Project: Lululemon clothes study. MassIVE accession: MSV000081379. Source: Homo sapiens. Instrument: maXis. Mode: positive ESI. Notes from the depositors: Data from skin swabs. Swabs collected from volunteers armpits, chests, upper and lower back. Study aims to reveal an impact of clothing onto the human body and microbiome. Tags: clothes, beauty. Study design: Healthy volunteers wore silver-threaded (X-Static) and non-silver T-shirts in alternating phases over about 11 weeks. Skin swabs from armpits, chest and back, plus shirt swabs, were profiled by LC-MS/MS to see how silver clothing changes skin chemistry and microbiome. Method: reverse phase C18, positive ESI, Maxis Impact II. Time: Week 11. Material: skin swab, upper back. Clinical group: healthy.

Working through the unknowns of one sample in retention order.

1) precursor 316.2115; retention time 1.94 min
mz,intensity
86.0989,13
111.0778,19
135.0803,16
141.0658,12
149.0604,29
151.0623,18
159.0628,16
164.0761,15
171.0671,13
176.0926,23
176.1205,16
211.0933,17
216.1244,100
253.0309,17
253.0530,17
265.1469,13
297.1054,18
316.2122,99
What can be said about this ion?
Tentative composition C16H30NO5+. This scan alone may not settle the call.

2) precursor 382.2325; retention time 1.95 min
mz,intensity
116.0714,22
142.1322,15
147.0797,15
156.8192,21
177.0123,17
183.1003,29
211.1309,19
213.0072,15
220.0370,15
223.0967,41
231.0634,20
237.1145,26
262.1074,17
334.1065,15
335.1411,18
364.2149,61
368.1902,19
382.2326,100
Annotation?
By mass alone: 142.1322 C7H16N3+, 116.0714 C5H10NO2+.

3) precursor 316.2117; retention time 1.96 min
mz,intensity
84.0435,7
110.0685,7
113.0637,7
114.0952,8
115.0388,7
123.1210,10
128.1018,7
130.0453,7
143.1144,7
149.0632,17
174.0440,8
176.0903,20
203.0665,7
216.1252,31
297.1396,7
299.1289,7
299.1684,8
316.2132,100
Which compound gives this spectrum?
Tentative composition C16H30NO5+.

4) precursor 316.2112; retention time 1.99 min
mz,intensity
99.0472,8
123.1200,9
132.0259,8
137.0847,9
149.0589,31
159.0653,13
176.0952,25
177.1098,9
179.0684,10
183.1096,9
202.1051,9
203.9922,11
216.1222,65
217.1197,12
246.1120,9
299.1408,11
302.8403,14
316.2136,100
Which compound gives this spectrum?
Tentative composition C16H30NO5+.

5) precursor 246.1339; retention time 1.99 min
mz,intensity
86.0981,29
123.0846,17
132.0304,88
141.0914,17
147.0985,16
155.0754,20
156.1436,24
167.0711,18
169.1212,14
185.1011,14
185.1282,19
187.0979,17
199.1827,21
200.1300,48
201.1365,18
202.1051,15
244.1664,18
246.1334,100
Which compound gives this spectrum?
Tentative composition C11H20NO5+. This scan alone may not settle the call.

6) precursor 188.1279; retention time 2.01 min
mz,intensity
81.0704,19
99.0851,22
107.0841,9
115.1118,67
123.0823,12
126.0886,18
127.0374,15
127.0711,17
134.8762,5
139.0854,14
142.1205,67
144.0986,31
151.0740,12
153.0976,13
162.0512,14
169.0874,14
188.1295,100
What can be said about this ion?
Tentative composition C9H18NO3+.

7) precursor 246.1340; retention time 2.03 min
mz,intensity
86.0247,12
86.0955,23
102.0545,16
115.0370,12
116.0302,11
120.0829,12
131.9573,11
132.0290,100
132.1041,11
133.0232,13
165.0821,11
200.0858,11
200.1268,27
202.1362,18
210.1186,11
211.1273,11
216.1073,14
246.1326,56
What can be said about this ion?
Likely formula C11H19NO5 ([M+H]+, ion C11H20NO5+). This scan alone may not settle the call. (p = 0.72).
Annotated peaks: 246.1326 C11H20NO5+ precursor | 200.1268 C10H18NO3+ | 132.0290 C4H6NO4+ | 102.0545 C4H8NO2+ | 86.0955 C5H12N+ | 86.0247 C3H4NO2+

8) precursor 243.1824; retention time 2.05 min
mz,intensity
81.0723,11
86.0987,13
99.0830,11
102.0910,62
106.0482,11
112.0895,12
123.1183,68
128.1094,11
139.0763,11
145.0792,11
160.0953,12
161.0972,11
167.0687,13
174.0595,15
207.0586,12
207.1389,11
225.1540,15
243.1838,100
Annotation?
By mass alone: 123.1183 C9H15+.

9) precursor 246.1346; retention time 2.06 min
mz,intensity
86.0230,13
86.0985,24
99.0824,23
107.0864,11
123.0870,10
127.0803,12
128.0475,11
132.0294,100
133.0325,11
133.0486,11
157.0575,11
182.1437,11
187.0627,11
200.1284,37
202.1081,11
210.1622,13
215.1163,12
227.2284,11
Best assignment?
Tentative composition C11H20NO5+. This scan alone may not settle the call. (p = 0.65).
Annotated peaks: 202.1081 C9H16NO4+ | 200.1284 C10H18NO3+ | 133.0486 C5H9O4+ | 132.0294 C4H6NO4+ | 107.0864 C8H11+ | 99.0824 C6H11O+ | 86.0230 C3H4NO2+

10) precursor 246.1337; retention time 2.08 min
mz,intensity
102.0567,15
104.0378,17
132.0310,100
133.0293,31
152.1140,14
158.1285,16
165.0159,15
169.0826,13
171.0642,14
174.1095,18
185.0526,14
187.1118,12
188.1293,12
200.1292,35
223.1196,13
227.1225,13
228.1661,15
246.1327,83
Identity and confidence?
Tentative composition C11H20NO5+. This scan alone may not settle the call.

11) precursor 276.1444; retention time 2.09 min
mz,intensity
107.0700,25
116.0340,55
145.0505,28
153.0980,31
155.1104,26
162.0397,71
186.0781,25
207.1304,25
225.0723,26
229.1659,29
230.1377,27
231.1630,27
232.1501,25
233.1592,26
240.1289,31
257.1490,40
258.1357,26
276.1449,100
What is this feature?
Mass differences fit H2O to 258.1357, CH2O2 to 230.1377. By mass alone: 116.0340 C4H6NO3+, 107.0700 C4H11O3+.

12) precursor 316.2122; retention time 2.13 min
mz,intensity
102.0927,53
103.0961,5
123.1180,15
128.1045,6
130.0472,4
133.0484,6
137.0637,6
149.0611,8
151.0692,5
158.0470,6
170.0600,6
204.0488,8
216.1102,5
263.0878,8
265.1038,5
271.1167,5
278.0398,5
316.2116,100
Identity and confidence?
Likely formula C16H29NO5 ([M+H]+, ion C16H30NO5+). This scan alone may not settle the call. (p = 0.70).
Annotated peaks: 316.2116 C16H30NO5+ precursor | 149.0611 C9H9O2+ | 133.0484 C5H9O4+ | 123.1180 C9H15+ | 102.0927 C5H12NO+
Ranked candidates for C16H29NO5 [M+H]+: COC(=O)CCC(=O)OCCN1C(C)(C)CC(O)CC1(C)C (0.24) | C=C(CC(=O)OC)OOCCN1C(C)(C)CC(O)CC1(C)C (0.09) | COC(=O)CCC(=O)OCCN1C(C)(C)CCC(O)C1(C)C (0.03) | other (0.64)

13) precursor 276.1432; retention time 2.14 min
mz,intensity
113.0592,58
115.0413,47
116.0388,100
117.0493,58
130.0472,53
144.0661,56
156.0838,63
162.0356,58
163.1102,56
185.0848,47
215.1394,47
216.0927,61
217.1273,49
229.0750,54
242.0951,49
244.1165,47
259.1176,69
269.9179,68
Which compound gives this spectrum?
Tentative composition C12H22NO6+. This scan alone may not settle the call.

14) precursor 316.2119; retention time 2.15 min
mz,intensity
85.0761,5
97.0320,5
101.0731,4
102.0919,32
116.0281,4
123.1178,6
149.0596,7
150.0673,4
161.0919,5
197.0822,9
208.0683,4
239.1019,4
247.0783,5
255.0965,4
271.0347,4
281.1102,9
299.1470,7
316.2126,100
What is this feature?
Tentative composition C16H30NO5+. This scan alone may not settle the call.

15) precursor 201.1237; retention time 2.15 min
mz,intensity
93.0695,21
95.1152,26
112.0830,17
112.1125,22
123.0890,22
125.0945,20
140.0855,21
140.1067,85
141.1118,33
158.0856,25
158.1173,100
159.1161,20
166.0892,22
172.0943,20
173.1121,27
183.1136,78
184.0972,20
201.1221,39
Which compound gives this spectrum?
Likely formula C9H16N2O3 ([M+H]+, ion C9H17N2O3+). (p = 0.80).
Annotated peaks: 201.1221 C9H17N2O3+ precursor | 184.0972 C9H14NO3+ | 183.1136 C9H15N2O2+ | 158.1173 C8H16NO2+ | 140.1067 C8H14NO+ | 125.0945 C8H13O+ | 112.1125 C7H14N+ | 93.0695 C7H9+

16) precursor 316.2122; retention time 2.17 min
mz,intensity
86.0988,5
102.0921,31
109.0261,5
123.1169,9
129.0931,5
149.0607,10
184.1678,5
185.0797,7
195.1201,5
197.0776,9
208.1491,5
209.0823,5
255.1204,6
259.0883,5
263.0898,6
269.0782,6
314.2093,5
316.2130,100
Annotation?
Tentative composition C16H30NO5+. This scan alone may not settle the call.

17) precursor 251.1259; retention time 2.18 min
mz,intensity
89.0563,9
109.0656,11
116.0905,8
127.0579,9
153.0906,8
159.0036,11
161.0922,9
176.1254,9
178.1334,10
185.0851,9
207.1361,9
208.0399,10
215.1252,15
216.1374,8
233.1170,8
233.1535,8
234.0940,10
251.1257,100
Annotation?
Tentative composition C12H20NaO4+. This scan alone may not settle the call.

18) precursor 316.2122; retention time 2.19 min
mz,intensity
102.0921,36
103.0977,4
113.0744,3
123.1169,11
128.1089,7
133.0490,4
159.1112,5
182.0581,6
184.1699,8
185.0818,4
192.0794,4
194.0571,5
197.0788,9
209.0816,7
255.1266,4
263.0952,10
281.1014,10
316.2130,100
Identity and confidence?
Likely formula C16H29NO5 ([M+H]+, ion C16H30NO5+). This scan alone may not settle the call. (p = 0.83).
Annotated peaks: 316.2130 C16H30NO5+ precursor | 185.0818 C9H13O4+ | 184.1699 C11H22NO+ | 133.0490 C5H9O4+ | 128.1089 C7H14NO+ | 123.1169 C9H15+ | 102.0921 C5H12NO+
Ranked candidates for C16H29NO5 [M+H]+: COC(=O)CCC(=O)OCCN1C(C)(C)CC(O)CC1(C)C (0.09) | CC1(C)CC(OC(=O)CCCC(=O)O)CC(C)(C)N1CCO (in silico) (0.03) | other (0.88)

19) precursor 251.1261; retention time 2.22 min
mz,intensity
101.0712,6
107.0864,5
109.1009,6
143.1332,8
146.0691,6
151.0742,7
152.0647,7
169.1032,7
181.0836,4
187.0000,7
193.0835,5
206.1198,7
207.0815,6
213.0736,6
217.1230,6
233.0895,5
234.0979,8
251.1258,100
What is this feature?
Tentative composition C12H20NaO4+. This scan alone may not settle the call.

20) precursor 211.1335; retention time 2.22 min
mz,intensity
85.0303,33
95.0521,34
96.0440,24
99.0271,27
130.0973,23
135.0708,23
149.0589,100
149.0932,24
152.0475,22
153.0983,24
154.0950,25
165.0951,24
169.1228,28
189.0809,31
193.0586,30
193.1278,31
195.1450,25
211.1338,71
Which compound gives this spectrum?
Tentative composition C12H19O3+. Much of the strong signal is not assigned to this ion.

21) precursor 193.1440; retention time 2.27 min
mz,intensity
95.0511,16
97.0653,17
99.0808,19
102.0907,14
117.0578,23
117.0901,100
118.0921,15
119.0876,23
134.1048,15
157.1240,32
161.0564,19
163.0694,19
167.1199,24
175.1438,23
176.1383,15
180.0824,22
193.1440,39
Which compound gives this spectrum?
Mass differences fit 2 H2O to 157.1240.

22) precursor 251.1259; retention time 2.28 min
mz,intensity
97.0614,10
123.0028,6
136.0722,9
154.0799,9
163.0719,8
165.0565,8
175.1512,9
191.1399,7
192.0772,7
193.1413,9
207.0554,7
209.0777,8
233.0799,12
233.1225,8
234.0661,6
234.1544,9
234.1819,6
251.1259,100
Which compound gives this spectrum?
Tentative composition C12H20NaO4+. This scan alone may not settle the call.

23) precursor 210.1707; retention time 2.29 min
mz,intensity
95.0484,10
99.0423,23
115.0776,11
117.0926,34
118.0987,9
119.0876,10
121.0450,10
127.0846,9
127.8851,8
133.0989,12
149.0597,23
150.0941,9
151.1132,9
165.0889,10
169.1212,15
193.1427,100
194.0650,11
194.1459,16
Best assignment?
Mass differences fit NH3 to 193.1427.

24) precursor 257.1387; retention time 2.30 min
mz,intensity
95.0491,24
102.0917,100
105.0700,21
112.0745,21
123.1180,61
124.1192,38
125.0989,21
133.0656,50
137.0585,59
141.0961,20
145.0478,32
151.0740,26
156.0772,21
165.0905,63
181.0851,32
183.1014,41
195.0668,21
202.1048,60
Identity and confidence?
Tentative composition C13H21O5+.

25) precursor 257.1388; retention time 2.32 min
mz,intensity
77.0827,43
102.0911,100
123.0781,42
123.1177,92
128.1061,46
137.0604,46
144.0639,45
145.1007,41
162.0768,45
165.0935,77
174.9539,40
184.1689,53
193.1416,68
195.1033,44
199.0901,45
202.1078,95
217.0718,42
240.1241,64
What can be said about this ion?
Tentative composition C13H21O5+. This scan alone may not settle the call. Much of the strong signal is not assigned to this ion.
